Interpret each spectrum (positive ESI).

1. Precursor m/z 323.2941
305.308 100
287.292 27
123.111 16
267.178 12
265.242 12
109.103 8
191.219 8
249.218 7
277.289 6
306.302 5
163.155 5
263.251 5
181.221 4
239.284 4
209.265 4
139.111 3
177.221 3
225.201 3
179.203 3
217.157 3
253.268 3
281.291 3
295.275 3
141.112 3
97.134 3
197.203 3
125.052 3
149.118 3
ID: Best ion formula, uncertain: C21H39O2+. A better scan would help confirm this. Much of the strong signal is not assigned to this ion. It comes off at 17.6 min.

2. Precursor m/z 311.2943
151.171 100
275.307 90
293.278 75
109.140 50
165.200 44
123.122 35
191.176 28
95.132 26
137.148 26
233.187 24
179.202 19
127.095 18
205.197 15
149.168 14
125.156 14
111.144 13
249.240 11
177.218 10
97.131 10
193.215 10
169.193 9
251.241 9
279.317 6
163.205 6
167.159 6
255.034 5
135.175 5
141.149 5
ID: Best ion formula, uncertain: C20H39O2+. Much of the strong signal is not assigned to this ion. It comes off at 17.6 min.

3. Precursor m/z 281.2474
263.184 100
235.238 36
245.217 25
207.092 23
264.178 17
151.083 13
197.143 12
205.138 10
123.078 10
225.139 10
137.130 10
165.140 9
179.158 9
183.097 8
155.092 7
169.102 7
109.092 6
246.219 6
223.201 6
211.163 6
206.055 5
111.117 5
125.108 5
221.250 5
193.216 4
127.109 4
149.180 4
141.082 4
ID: Best ion formula, uncertain: C18H33O2+. Much of the strong signal is not assigned to this ion. It comes off at 17.7 min.

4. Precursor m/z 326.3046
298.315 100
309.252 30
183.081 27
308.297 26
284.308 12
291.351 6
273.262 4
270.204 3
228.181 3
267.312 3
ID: The ion is C20H40NO2+. Much of the strong signal is not assigned to this ion. It comes off at 17.7 min.

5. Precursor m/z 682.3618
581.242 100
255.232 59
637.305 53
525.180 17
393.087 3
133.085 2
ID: Neutral losses: C2H7N to 637.305. Tentative formulas, best first: C31H56NO15+ (score 0.45, explains 100%). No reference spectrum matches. It comes off at 17.7 min.

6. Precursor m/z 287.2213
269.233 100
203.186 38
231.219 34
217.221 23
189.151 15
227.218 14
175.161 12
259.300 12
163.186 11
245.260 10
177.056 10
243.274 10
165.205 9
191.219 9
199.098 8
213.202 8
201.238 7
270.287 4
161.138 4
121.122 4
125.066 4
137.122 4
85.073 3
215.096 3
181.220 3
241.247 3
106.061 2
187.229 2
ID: Best ion formula, uncertain: C16H31O4+. A better scan would help confirm this. Much of the strong signal is not assigned to this ion. It comes off at 17.8 min.

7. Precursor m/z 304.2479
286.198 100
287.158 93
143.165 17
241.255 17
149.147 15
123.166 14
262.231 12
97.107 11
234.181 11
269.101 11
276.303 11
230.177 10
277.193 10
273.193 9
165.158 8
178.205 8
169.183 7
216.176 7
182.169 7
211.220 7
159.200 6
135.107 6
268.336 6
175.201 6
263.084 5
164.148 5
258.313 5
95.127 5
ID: Best ion formula, uncertain: C16H34NO4+. A better scan would help confirm this. Much of the strong signal is not assigned to this ion. It comes off at 17.8 min.

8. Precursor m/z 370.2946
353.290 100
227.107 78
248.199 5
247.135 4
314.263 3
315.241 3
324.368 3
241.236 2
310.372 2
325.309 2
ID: Best ion formula, uncertain: C21H40NO4+. It comes off at 18.0 min.

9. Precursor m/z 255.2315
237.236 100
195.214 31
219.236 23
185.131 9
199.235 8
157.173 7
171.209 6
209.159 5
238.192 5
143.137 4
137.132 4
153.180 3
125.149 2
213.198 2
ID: Best ion formula, uncertain: C16H31O2+. A better scan would help confirm this. Much of the strong signal is not assigned to this ion. It comes off at 18.1 min.

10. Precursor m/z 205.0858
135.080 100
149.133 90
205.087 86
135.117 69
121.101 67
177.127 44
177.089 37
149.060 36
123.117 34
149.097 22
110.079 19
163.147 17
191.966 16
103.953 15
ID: Best ion formula, uncertain: C12H13O3+. It comes off at 18.2 min.

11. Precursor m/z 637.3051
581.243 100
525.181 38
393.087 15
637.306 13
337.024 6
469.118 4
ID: Neutral losses: C4H8 to 581.243. Tentative formulas, best first: C27H50NaO15+ (score 0.32, explains 100%). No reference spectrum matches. It comes off at 18.3 min.

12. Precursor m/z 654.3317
581.243 100 C29H43O8P2+ (C4H11N lost)
637.304 34 C33H51O8P2+ (NH3 lost)
525.187 22
393.084 8 C15H23O8P2+
598.245 6
599.535 6
611.418 5
234.931 5
461.324 4 C28H45O5+
186.962 4
104.912 4
134.090 4
386.233 4 C23H32NO4+
171.071 4
106.958 4
600.025 4
103.978 4
135.001 4
106.047 4
579.367 4
139.911 4
106.043 4
ID: Best ion formula, uncertain: C33H54NO8P2+. This spectrum alone may not be enough to confirm it. It comes off at 18.3 min.
Structure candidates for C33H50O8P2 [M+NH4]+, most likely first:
CC(C)(C)c1ccc(OP2(=O)OCC3(CO2)COP(=O)(Oc2ccc(C(C)(C)C)cc2C(C)(C)C)OC3)c(C(C)(C)C)c1 0.34
other 0.66

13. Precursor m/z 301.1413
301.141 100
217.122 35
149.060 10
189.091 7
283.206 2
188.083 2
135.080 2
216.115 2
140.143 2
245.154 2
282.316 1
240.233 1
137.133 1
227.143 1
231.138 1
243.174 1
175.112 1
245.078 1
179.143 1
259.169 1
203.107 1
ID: Tentative formulas, best first: C18H21O4+ (score 0.27, explains 75%). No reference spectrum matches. It comes off at 18.4 min.

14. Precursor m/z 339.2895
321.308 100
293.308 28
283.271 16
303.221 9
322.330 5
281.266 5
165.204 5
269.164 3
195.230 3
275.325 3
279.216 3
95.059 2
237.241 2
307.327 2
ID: The ion is C21H39O3+. A better scan would help confirm this. Much of the strong signal is not assigned to this ion. It comes off at 18.5 min.

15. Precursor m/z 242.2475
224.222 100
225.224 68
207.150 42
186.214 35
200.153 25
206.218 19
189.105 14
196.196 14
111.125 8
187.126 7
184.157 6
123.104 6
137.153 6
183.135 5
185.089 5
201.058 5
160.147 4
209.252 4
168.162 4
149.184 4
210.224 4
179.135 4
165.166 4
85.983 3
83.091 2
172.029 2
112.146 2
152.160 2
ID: Best ion formula, uncertain: C15H32NO+. Much of the strong signal is not assigned to this ion. It comes off at 18.5 min.

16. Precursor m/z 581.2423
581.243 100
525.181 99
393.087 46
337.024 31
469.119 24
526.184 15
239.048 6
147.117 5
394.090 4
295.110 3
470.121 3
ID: Neutral losses: C4H8 to 525.181. By mass alone: 147.117 C11H15+. No confident formula. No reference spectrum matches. It comes off at 18.5 min.

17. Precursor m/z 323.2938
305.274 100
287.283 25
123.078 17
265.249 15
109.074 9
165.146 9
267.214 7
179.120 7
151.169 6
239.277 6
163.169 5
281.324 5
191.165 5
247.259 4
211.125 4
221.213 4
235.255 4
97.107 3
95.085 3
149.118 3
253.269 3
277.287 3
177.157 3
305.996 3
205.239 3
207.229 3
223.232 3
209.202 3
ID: Best ion formula, uncertain: C21H39O2+. A better scan would help confirm this. Much of the strong signal is not assigned to this ion. It comes off at 18.6 min.

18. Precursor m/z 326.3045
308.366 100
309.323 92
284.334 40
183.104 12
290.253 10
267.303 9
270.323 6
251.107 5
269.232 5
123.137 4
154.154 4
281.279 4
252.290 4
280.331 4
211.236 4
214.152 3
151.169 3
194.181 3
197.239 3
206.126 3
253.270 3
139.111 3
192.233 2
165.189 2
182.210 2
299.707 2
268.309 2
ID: Best ion formula, uncertain: C20H40NO2+. Much of the strong signal is not assigned to this ion. It comes off at 18.7 min.

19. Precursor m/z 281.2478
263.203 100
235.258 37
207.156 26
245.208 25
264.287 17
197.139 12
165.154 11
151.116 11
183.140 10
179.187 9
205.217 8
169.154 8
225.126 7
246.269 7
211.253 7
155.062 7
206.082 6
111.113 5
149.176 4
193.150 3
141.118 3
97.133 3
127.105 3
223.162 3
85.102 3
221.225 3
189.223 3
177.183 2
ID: The ion is C18H33O2+. A better scan would help confirm this. Much of the strong signal is not assigned to this ion. It comes off at 18.8 min.

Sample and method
Species: Homo sapiens
Instrument: LTQ Orbitrap Velos
Preparation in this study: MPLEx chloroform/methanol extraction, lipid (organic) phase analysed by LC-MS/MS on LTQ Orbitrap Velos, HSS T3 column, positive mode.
Time: 48 h
Material: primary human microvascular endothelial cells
Treatment: mock infection
Extract: MPLEx chloroform phase (lipids)
Method: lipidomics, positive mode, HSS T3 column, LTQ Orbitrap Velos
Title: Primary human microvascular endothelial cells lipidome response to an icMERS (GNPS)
Tags: omics, lipidomics, MERS-CoV
